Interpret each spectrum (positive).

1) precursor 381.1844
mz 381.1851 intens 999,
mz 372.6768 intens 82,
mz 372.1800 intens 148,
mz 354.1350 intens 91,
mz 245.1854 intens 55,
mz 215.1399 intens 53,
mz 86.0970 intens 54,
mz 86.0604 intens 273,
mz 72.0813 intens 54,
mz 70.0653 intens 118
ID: By mass alone: 86.0970 C5H12N+, 86.0604 C4H8NO+, 72.0813 C4H10N+, 70.0653 C4H8N+. Often a marker: 86.0970 (leucine or isoleucine immonium), 70.0653 (proline immonium); isomers are possible. RT 2.9 min.

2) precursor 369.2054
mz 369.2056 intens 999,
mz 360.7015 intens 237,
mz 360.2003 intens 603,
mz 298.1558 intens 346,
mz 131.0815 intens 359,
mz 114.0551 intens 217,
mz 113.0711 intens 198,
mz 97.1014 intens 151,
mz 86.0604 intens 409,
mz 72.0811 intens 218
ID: By mass alone: 131.0815 C5H11N2O2+, 114.0551 C5H8NO2+, 113.0711 C5H9N2O+, 97.1014 C7H13+, 86.0604 C4H8NO+, 72.0811 C4H10N+. RT 3.0 min.

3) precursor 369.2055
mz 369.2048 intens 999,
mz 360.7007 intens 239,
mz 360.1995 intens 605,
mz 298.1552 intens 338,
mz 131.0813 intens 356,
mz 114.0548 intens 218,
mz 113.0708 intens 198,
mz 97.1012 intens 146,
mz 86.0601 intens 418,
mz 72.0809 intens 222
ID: By mass alone: 131.0813 C5H11N2O2+, 114.0548 C5H8NO2+, 113.0708 C5H9N2O+, 97.1012 C7H13+, 86.0601 C4H8NO+, 72.0809 C4H10N+. RT 3.0 min.

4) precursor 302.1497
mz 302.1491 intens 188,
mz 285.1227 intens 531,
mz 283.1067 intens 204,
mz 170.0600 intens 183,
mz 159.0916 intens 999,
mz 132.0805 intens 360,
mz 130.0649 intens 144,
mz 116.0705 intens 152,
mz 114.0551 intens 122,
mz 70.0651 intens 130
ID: [M+H]+ of C16H19N3O3; probably trp-pro, NC(Cc1c[nH]c2ccccc12)C(=O)N1CCCC1C(=O)O or a near isomer. Class: Carboxylic acids and derivatives. Estimated probability 0.85. RT 3.0 min.
Peak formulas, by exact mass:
- m/z 302.1491 C16H20N3O3+ precursor
- m/z 285.1227 C16H17N2O3+
- m/z 170.0600 C11H8NO+
- m/z 159.0916 C10H11N2+
- m/z 132.0805 C9H10N+
- m/z 130.0649 C9H8N+
- m/z 116.0705 C5H10NO2+
- m/z 114.0551 C5H8NO2+
- m/z 70.0651 C4H8N+
Ranked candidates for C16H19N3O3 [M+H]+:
- trp-pro, NC(Cc1c[nH]c2ccccc12)C(=O)N1CCCC1C(=O)O, p=0.85
- other, p=0.15

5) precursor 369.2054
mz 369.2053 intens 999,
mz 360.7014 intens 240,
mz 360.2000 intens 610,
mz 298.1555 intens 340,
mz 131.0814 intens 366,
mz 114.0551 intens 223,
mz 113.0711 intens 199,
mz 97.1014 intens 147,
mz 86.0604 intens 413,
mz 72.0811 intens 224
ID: By mass alone: 131.0814 C5H11N2O2+, 114.0551 C5H8NO2+, 113.0711 C5H9N2O+, 97.1014 C7H13+, 86.0604 C4H8NO+, 72.0811 C4H10N+. RT 3.0 min.

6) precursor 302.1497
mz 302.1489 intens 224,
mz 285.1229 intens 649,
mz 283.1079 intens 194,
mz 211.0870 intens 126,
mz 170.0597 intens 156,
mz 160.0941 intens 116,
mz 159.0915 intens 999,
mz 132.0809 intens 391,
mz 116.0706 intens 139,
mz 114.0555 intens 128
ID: [M+H]+ of C16H19N3O3; probably trp-pro, NC(Cc1c[nH]c2ccccc12)C(=O)N1CCCC1C(=O)O or a near isomer. Class: Carboxylic acids and derivatives. Estimated probability 0.85. RT 3.0 min.
Peak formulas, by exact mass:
- m/z 302.1489 C16H20N3O3+ precursor
- m/z 285.1229 C16H17N2O3+
- m/z 211.0870 C13H11N2O+
- m/z 170.0597 C11H8NO+
- m/z 159.0915 C10H11N2+
- m/z 132.0809 C9H10N+
- m/z 116.0706 C5H10NO2+
- m/z 114.0555 C5H8NO2+
Ranked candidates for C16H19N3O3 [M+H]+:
- trp-pro, NC(Cc1c[nH]c2ccccc12)C(=O)N1CCCC1C(=O)O, p=0.85
- other, p=0.15

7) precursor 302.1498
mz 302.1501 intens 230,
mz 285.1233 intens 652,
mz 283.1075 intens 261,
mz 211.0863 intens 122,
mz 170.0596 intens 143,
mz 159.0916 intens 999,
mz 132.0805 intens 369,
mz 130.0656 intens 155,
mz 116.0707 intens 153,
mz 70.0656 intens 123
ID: [M+H]+ of C16H19N3O3; probably trp-pro, NC(Cc1c[nH]c2ccccc12)C(=O)N1CCCC1C(=O)O or a near isomer. Class: Carboxylic acids and derivatives. Estimated probability 0.85. RT 3.0 min.
Peak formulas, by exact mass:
- m/z 302.1501 C16H20N3O3+ precursor
- m/z 285.1233 C16H17N2O3+
- m/z 211.0863 C13H11N2O+
- m/z 170.0596 C11H8NO+
- m/z 159.0916 C10H11N2+
- m/z 132.0805 C9H10N+
- m/z 130.0656 C9H8N+
- m/z 116.0707 C5H10NO2+
- m/z 70.0656 C4H8N+
Ranked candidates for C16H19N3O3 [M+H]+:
- trp-pro, NC(Cc1c[nH]c2ccccc12)C(=O)N1CCCC1C(=O)O, p=0.85
- other, p=0.15

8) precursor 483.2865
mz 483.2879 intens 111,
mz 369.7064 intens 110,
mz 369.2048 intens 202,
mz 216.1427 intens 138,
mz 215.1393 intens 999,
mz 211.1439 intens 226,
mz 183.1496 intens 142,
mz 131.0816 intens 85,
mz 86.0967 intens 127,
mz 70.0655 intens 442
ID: By mass alone: 131.0816 C5H11N2O2+, 86.0967 C5H12N+, 70.0655 C4H8N+. Often a marker: 70.0655 (proline immonium); isomers are possible. Formula candidates: C28H39N2O5+ 0.09. RT 3.1 min.

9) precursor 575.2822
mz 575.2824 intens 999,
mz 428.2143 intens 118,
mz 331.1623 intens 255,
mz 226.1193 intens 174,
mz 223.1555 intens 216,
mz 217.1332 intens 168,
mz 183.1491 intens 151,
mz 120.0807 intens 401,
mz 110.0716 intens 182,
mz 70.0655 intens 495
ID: [M+H]+ of C27H38N6O8; probably NC(=O)CCC(NC(=O)C1CCCN1C(=O)C1CCCN1C(=O)C(N)Cc1ccccc1)C(=O)NC(CO)C(=O)O or a near isomer. Class: Polypeptides. Estimated probability 0.75. RT 3.1 min.
Peak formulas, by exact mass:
- m/z 575.2824 C27H39N6O8+ precursor
- m/z 428.2143 C18H30N5O7+
- m/z 331.1623 C13H23N4O6+
- m/z 226.1193 C10H16N3O3+
- m/z 223.1555 C11H19N4O+
- m/z 217.1332 C13H17N2O+
- m/z 183.1491 C10H19N2O+
- m/z 120.0807 C8H10N+
- m/z 110.0716 C5H8N3+
- m/z 70.0655 C4H8N+
Ranked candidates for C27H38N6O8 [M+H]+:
- NC(=O)CCC(NC(=O)C1CCCN1C(=O)C1CCCN1C(=O)C(N)Cc1ccccc1)C(=O)NC(CO)C(=O)O, p=0.75
- other, p=0.25

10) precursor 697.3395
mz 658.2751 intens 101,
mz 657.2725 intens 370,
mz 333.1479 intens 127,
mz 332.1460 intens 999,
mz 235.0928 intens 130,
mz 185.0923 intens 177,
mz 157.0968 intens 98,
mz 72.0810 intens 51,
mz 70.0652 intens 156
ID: By mass alone: 72.0810 C4H10N+, 70.0652 C4H8N+. Often a marker: 70.0652 (proline immonium); isomers are possible. RT 3.1 min.

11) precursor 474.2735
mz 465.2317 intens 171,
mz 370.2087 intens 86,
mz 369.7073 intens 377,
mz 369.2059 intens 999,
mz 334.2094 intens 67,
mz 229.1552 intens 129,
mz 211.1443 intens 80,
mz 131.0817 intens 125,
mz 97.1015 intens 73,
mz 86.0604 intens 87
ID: By mass alone: 131.0817 C5H11N2O2+, 97.1015 C7H13+, 86.0604 C4H8NO+. RT 3.1 min.

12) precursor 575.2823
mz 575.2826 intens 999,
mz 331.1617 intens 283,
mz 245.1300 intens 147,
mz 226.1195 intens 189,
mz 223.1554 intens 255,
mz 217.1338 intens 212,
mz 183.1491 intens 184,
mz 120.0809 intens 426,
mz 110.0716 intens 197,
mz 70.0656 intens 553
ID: [M+H]+ of C27H38N6O8; probably NC(=O)CCC(NC(=O)C1CCCN1C(=O)C1CCCN1C(=O)C(N)Cc1ccccc1)C(=O)NC(CO)C(=O)O or a near isomer. Class: Polypeptides. Estimated probability 0.75. RT 3.1 min.
Peak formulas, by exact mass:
- m/z 575.2826 C27H39N6O8+ precursor
- m/z 331.1617 C13H23N4O6+
- m/z 226.1195 C10H16N3O3+
- m/z 223.1554 C11H19N4O+
- m/z 217.1338 C13H17N2O+
- m/z 183.1491 C10H19N2O+
- m/z 120.0809 C8H10N+
- m/z 110.0716 C5H8N3+
- m/z 70.0656 C4H8N+
Ranked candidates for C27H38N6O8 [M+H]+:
- NC(=O)CCC(NC(=O)C1CCCN1C(=O)C1CCCN1C(=O)C(N)Cc1ccccc1)C(=O)NC(CO)C(=O)O, p=0.75
- other, p=0.25

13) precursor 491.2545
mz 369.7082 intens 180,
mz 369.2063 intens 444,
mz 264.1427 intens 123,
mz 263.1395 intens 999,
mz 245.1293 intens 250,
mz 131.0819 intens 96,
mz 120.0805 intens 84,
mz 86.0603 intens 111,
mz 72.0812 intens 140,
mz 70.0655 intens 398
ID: By mass alone: 131.0819 C5H11N2O2+, 120.0805 C8H10N+, 86.0603 C4H8NO+, 72.0812 C4H10N+, 70.0655 C4H8N+. Often a marker: 70.0655 (proline immonium); isomers are possible. Formula candidates: C29H35N2O5+ 0.11. RT 3.1 min.

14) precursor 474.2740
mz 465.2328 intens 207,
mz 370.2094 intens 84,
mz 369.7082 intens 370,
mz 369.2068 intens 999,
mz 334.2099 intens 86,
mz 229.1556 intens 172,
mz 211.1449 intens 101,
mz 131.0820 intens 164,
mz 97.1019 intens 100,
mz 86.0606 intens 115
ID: By mass alone: 131.0820 C5H11N2O2+, 97.1019 C7H13+, 86.0606 C4H8NO+. RT 3.1 min.

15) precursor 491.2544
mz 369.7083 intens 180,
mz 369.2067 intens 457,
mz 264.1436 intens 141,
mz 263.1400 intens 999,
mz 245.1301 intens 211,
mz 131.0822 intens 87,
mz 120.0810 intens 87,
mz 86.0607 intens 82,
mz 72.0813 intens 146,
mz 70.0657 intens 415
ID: By mass alone: 120.0810 C8H10N+, 86.0607 C4H8NO+, 72.0813 C4H10N+, 70.0657 C4H8N+. Often a marker: 70.0657 (proline immonium); isomers are possible. RT 3.1 min.

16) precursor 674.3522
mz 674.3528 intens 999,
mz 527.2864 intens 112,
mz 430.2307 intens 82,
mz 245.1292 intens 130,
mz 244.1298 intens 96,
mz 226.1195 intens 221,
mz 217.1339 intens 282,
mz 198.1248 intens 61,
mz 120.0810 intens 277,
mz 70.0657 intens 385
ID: [M+H]+ of C32H47N7O9; probably CC(C)C(NC(=O)C(CO)NC(=O)C(CCC(N)=O)NC(=O)C1CCCN1C(=O)C1CCCN1C(=O)C(N)Cc1ccccc1)C(=O)O or a near isomer. Class: Polypeptides. Estimated probability 0.75. RT 3.2 min.
Peak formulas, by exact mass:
- m/z 674.3528 C32H48N7O9+ precursor
- m/z 527.2864 C28H39N4O6+
- m/z 430.2307 C18H32N5O7+
- m/z 245.1292 C14H17N2O2+
- m/z 226.1195 C10H16N3O3+
- m/z 217.1339 C13H17N2O+
- m/z 120.0810 C8H10N+
- m/z 70.0657 C4H8N+
Ranked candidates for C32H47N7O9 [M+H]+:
- CC(C)C(NC(=O)C(CO)NC(=O)C(CCC(N)=O)NC(=O)C1CCCN1C(=O)C1CCCN1C(=O)C(N)Cc1ccccc1)C(=O)O, p=0.75
- other, p=0.25

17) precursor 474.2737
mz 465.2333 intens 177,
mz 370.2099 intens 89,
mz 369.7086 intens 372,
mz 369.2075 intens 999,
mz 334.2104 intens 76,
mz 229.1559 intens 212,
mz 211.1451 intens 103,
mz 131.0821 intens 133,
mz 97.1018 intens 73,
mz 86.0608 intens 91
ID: By mass alone: 131.0821 C5H11N2O2+, 97.1018 C7H13+. RT 3.2 min.

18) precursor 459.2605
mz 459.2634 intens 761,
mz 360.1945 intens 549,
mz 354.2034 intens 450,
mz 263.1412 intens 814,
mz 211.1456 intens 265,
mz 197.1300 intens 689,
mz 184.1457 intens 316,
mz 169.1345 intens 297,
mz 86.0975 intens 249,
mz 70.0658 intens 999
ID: Unassigned. RT 3.2 min.

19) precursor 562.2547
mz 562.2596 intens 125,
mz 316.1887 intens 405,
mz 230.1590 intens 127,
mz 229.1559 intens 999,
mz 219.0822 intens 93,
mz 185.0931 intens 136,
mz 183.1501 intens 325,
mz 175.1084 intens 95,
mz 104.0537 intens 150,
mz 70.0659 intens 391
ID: Likely formula C23H39N5O9S ([M+H]+, ion C23H40N5O9S+). Class: Polypeptides. Estimated probability 0.92. RT 3.2 min.
Peak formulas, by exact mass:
- m/z 562.2596 C23H40N5O9S+ precursor
- m/z 185.0931 C8H13N2O3+
- m/z 183.1501 C10H19N2O+
- m/z 175.1084 C7H15N2O3+
- m/z 104.0537 C4H10NS+
- m/z 70.0659 C4H8N+

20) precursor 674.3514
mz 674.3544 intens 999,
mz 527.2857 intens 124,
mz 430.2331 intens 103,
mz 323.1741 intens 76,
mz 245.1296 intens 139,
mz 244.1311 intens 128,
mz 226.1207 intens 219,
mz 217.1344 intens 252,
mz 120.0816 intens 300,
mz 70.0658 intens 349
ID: [M+H]+ of C32H47N7O9; probably CC(C)C(NC(=O)C(CO)NC(=O)C(CCC(N)=O)NC(=O)C1CCCN1C(=O)C1CCCN1C(=O)C(N)Cc1ccccc1)C(=O)O or a near isomer. Class: Polypeptides. Estimated probability 0.76. RT 3.2 min.
Peak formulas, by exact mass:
- m/z 674.3544 C32H48N7O9+ precursor
- m/z 527.2857 C28H39N4O6+
- m/z 430.2331 C23H32N3O5+
- m/z 244.1311 C11H14N7+
- m/z 217.1344 C13H17N2O+
- m/z 120.0816 C8H10N+
- m/z 70.0658 C4H8N+
Ranked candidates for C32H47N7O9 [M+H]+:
- CC(C)C(NC(=O)C(CO)NC(=O)C(CCC(N)=O)NC(=O)C1CCCN1C(=O)C1CCCN1C(=O)C(N)Cc1ccccc1)C(=O)O, p=0.76
- other, p=0.24

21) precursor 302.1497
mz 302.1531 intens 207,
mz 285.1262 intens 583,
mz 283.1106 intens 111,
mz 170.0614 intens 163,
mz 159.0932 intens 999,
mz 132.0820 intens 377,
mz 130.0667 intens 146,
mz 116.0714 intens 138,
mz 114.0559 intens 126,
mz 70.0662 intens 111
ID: The ion is C16H20N3O3+. A better scan would help confirm this. RT 3.2 min.

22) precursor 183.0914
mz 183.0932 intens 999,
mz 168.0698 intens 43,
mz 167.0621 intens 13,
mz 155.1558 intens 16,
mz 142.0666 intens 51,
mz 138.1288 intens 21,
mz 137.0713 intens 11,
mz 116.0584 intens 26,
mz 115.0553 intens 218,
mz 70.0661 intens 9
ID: Likely Harman, Cc1nccc2c1[nH]c1ccccc12 (C12H10N2, [M+H]+). Class: Harmala alkaloids. A better scan would help confirm this. Estimated probability 0.79. RT 3.2 min.
Peak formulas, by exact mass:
- m/z 183.0932 C12H11N2+ precursor
- m/z 115.0553 C9H7+
Ranked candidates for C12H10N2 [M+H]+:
- Harman, Cc1nccc2c1[nH]c1ccccc12, p=0.79
- other, p=0.21

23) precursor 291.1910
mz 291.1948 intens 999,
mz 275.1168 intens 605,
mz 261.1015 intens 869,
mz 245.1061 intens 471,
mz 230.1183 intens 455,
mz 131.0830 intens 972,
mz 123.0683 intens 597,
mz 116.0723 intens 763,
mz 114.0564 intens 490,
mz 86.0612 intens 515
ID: The ion is C13H27N2O5+. A better scan would help confirm this. RT 3.3 min.

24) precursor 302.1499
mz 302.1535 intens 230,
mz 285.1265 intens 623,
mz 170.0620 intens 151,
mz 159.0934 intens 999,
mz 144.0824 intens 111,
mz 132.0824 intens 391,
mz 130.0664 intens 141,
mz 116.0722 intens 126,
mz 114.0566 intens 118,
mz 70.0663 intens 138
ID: The ion is C16H20N3O3+. A better scan would help confirm this. Much of the strong signal is not assigned to this ion. RT 3.3 min.

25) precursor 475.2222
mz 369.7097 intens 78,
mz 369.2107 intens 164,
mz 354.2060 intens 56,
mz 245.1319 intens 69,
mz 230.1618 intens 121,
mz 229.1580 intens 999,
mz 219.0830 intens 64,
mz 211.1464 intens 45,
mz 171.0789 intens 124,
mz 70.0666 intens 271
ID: Likely formula C20H34N4O7S ([M+H]+, ion C20H35N4O7S+). A better scan would help confirm this. Estimated probability 0.86. RT 3.3 min.
Peak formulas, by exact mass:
- m/z 354.2060 C14H32N3O5S+
- m/z 229.1580 C16H21O+
- m/z 171.0789 C10H9N3+•

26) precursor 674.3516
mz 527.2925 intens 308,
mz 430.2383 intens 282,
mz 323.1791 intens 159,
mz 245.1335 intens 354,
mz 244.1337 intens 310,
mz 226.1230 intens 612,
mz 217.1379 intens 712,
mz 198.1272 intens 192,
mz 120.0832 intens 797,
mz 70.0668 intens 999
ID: The ion is C32H48N7O9+. RT 3.4 min.

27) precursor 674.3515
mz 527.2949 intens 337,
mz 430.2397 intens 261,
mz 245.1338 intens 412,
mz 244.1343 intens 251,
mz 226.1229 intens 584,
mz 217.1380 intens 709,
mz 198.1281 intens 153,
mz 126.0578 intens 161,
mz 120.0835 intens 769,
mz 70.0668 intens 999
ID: The ion is C32H48N7O9+. RT 3.4 min.

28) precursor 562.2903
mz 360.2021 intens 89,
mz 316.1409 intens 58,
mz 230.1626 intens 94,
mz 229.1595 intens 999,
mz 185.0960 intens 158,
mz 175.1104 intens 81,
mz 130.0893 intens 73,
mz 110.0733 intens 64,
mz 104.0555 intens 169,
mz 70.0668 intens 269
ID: Likely formula C24H43N5O8S ([M+H]+, ion C24H44N5O8S+). A better scan would help confirm this. Estimated probability 0.92. RT 3.4 min.
Peak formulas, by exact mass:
- m/z 360.2021 C17H30NO7+
- m/z 229.1595 C16H21O+
- m/z 185.0960 C13H13O+

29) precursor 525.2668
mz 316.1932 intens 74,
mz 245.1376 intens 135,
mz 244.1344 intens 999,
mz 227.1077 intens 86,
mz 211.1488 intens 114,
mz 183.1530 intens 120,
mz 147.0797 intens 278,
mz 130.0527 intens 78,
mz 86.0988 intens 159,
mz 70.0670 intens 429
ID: Likely formula C23H36N6O8 ([M+H]+, ion C23H37N6O8+). RT 3.4 min.

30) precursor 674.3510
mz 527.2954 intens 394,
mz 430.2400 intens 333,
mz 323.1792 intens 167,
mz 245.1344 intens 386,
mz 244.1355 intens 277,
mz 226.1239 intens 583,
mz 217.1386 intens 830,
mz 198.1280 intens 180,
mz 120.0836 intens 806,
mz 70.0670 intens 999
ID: The ion is C32H48N7O9+. A better scan would help confirm this. RT 3.4 min.

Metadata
Source: Burkholderia
Acquired on: impact
Time: 48 h
Extract: solid-phase extraction
Medium: LB
Data set: Burkholderia trimethoprim LB
MassIVE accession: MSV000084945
